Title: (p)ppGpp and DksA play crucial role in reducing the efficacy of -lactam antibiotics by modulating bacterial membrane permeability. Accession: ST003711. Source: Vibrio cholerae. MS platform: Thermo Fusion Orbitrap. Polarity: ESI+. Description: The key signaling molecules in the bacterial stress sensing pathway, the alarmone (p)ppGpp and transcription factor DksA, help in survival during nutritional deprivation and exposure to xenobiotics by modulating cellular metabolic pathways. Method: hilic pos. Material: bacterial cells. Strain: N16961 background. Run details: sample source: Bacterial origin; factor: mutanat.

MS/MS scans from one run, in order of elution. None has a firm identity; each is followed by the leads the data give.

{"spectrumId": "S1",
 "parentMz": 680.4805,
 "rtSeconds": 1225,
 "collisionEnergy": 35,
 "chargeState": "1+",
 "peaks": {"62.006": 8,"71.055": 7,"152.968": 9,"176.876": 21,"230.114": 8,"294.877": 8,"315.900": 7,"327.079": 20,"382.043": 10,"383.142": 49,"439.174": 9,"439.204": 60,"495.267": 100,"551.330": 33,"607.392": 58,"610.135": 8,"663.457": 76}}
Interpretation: [M+NH4]+ of C42H63O4P, probably Tris(2,4-di-tert-butylphenyl)phosphate, CC(C)(C)c1ccc(OP(=O)(Oc2ccc(C(C)(C)C)cc2C(C)(C)C)Oc2ccc(C(C)(C)C)cc2C(C)(C)C)c(C(C)(C)C)c1. Likely class: Organic phosphoric acids and derivatives. (p = 0.82).
Peak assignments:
- m/z 327.079 C18H16O4P+
- m/z 383.142 C22H24O4P+
- m/z 439.204 C26H32O4P+
- m/z 495.267 C30H40O4P+
- m/z 551.330 C34H48O4P+
- m/z 607.392 C38H56O4P+ (loss of C4H11N)
- m/z 663.457 C42H64O4P+ (loss of NH3)
Possible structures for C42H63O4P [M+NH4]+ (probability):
- Tris(2,4-di-tert-butylphenyl)phosphate, CC(C)(C)c1ccc(OP(=O)(Oc2ccc(C(C)(C)C)cc2C(C)(C)C)Oc2ccc(C(C)(C)C)cc2C(C)(C)C)c(C(C)(C)C)c1 (0.82)
- something else (0.18)

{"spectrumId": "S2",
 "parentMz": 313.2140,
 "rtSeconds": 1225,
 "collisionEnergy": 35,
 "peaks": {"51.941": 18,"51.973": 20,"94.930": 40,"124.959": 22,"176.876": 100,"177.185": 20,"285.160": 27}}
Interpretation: The ion is C16H34KO3+. Another ion of the same compound would help confirm this. Some main peaks are unassigned, so the spectrum may be mixed.

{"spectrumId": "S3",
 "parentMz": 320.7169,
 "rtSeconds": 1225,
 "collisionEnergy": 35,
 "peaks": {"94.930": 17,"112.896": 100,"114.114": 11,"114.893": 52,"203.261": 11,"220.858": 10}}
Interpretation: Reads as inorganic or metal-containing ion. A better scan would help confirm this. (p = 0.78)

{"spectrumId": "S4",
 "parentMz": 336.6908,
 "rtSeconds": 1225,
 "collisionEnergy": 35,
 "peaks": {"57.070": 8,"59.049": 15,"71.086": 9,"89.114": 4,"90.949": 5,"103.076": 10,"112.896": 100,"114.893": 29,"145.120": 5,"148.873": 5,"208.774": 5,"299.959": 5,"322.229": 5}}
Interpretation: Reads as inorganic or metal-containing ion. (p = 0.80)

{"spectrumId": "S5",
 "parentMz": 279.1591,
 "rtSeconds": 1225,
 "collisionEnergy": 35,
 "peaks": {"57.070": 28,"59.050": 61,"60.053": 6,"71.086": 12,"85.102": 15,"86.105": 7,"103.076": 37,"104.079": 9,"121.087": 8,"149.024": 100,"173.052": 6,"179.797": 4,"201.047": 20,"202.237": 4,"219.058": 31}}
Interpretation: Ion C16H23O4+, likely [M+H]+ of C16H22O4; structure open. Likely class: Benzene and substituted derivatives. (p = 0.79) The spectrum may be mixed.
Peak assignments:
- m/z 57.070 C4H9+
- m/z 59.050 C3H7O+
- m/z 71.086 C5H11+
- m/z 85.102 C6H13+
- m/z 103.076 C5H11O2+
- m/z 121.087 C5H13O3+
- m/z 149.024 C8H5O3+
Possible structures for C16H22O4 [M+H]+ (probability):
- Dibutyl phthalate, CCCCOC(=O)c1ccccc1C(=O)OCCCC (0.09)
- Octyl hydrogen phthalate, CCCCCCCCOC(=O)c1ccccc1C(=O)O (0.05)
- Diisobutyl phthalate, CC(C)COC(=O)c1ccccc1C(=O)OCC(C)C (0.05)
- something else (0.81)

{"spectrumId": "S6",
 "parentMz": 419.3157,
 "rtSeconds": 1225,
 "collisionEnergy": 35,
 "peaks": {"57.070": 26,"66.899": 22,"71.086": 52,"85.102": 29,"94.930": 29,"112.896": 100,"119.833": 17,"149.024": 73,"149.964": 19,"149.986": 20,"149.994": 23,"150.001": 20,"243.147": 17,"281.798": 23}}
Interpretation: The ion is C26H43O4+. A better scan would help confirm this. Some main peaks are unassigned, so the spectrum may be mixed.

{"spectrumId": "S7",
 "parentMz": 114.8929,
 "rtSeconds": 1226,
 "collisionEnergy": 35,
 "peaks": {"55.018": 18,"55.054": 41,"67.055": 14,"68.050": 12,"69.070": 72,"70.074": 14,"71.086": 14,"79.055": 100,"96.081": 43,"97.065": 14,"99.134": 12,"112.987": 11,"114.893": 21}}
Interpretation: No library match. No confident formula.

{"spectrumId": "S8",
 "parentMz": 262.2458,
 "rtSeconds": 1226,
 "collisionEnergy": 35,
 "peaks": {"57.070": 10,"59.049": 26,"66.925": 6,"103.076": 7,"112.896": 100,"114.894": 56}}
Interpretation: The ion is C15H33O3+. What was isolated is the M+1 isotope of that ion.

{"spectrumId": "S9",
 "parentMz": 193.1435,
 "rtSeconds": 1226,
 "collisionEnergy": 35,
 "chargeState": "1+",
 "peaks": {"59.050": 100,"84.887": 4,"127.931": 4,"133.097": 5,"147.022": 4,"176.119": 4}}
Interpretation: Tentative composition C9H21O4+. (p = 0.88).
Peak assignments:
- m/z 59.050 C3H7O+

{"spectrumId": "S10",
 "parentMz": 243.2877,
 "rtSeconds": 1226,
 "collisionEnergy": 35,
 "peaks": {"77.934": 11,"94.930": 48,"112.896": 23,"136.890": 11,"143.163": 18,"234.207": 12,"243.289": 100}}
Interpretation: The ion is C16H36N+. What was isolated is the M+1 isotope of that ion.

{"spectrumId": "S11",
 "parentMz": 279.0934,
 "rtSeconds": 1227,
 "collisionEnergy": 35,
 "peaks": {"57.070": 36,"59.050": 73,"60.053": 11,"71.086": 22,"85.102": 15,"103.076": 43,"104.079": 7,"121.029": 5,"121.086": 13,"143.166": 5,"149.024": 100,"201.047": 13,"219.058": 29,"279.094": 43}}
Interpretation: Tentative composition C18H16OP+. The spectrum may be mixed.

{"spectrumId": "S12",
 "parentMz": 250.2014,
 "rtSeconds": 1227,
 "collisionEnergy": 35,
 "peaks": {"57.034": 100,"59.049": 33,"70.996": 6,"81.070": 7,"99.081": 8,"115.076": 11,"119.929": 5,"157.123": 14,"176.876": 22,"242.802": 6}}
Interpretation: Tentative composition C12H28NO4+. (p = 0.67).
Peak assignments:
- m/z 57.034 C3H5O+
- m/z 59.049 C3H7O+
- m/z 81.070 C6H9+
- m/z 99.081 C6H11O+
- m/z 115.076 C6H11O2+
- m/z 157.123 C9H17O2+ (loss of C3H11NO2)
Possible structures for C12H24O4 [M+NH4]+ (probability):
- C=CCOCC(C)OCC(C)OCC(C)O (0.31)
- 2-[2-(2-prop-2-enoxypropoxy)propoxy]propan-1-ol, C=CCOC(C)COC(C)COC(C)CO (0.05)
- something else (0.64)

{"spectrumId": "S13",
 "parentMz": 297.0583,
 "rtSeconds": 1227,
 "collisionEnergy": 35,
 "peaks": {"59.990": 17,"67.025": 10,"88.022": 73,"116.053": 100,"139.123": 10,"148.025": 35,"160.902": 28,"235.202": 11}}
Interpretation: Tentative composition C9H17N2O5S2+. (p = 0.87).
Peak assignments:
- m/z 59.990 CH2NS+
- m/z 88.022 C3H6NS+
- m/z 116.053 C5H10NS+
- m/z 139.123 C8H15N2+

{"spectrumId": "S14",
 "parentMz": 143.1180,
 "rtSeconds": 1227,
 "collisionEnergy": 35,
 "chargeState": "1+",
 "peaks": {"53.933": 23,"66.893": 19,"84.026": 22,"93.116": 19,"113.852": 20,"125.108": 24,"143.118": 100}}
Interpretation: Tentative composition C7H15N2O+.

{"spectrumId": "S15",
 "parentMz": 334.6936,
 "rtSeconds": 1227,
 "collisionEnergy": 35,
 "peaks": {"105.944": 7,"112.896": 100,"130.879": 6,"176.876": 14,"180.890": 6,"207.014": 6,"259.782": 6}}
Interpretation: Reads as inorganic or metal-containing ion. (p = 0.65)

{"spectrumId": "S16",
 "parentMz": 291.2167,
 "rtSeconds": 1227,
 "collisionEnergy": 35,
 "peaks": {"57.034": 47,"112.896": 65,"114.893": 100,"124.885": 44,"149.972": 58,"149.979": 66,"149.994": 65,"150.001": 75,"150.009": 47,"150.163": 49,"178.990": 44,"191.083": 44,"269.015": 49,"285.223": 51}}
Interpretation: Tentative composition C15H31O5+. A better scan would help confirm this. Some main peaks are unassigned, so the spectrum may be mixed.

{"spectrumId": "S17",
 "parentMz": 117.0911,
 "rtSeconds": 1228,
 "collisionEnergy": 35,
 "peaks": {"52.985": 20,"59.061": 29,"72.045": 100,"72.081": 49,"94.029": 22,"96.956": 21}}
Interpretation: Tentative composition C6H13O2+. Some main peaks are unassigned, so the spectrum may be mixed.

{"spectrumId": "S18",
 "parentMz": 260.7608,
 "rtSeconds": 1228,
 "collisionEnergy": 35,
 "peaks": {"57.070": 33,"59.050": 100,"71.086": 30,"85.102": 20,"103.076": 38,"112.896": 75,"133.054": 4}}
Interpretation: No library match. No confident formula. The spectrum may be mixed.

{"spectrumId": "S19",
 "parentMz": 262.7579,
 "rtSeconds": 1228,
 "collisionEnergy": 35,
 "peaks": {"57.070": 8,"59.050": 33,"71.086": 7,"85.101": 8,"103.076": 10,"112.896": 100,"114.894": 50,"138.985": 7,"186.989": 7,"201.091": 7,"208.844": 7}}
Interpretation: Reads as inorganic or metal-containing ion. A better scan would help confirm this. (p = 0.78) The spectrum may be mixed.
